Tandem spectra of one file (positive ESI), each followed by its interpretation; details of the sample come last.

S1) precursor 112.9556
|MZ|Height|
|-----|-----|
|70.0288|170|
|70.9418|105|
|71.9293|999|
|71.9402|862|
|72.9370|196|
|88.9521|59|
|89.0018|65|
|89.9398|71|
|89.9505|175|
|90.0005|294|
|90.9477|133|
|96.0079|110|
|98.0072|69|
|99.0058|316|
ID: Reads as inorganic or metal-containing ion. tR 18.1 min.

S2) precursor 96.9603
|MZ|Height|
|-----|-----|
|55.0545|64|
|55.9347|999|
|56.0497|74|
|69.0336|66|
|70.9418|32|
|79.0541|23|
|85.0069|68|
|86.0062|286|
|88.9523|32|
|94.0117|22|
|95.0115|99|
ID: Not annotated. tR 18.1 min.

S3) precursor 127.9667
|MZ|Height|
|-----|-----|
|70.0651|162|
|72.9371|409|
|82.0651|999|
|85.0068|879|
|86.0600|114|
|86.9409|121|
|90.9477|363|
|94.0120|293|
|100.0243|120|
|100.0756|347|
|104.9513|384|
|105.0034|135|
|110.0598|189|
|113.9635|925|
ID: Likely iron adduct ion: FeC2H4N2O+. tR 18.2 min.

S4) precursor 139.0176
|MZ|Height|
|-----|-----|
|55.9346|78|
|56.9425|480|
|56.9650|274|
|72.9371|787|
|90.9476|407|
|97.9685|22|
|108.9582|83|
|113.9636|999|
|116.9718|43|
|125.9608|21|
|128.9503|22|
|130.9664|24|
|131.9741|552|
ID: Reads as inorganic or metal-containing ion. tR 18.2 min.

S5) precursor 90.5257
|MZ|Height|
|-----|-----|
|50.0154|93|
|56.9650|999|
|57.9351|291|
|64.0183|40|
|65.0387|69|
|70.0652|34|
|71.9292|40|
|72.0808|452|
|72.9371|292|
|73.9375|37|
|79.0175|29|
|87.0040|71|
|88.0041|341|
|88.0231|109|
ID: Not annotated. tR 18.1 min.

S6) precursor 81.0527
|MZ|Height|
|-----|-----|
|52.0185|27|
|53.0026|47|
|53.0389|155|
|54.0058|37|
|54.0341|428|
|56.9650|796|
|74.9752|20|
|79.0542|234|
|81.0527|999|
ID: Unknown. tR 18.2 min.

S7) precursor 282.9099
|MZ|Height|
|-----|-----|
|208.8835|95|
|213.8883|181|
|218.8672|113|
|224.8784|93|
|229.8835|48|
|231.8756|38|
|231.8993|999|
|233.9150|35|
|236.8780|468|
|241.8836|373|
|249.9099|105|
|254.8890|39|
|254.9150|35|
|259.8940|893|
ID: Reads as inorganic or metal-containing ion. tR 18.2 min.

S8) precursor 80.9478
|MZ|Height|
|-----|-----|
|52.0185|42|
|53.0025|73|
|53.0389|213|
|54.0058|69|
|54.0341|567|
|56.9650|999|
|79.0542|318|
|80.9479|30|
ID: No annotation. tR 18.1 min.

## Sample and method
Sample origin: Homo sapiens
Preparation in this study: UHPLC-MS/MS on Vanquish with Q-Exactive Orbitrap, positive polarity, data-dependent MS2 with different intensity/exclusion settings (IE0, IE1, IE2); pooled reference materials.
This injection: method: LC-MS/MS positive, data-dependent MS2 setting IE2; material: serum
Title: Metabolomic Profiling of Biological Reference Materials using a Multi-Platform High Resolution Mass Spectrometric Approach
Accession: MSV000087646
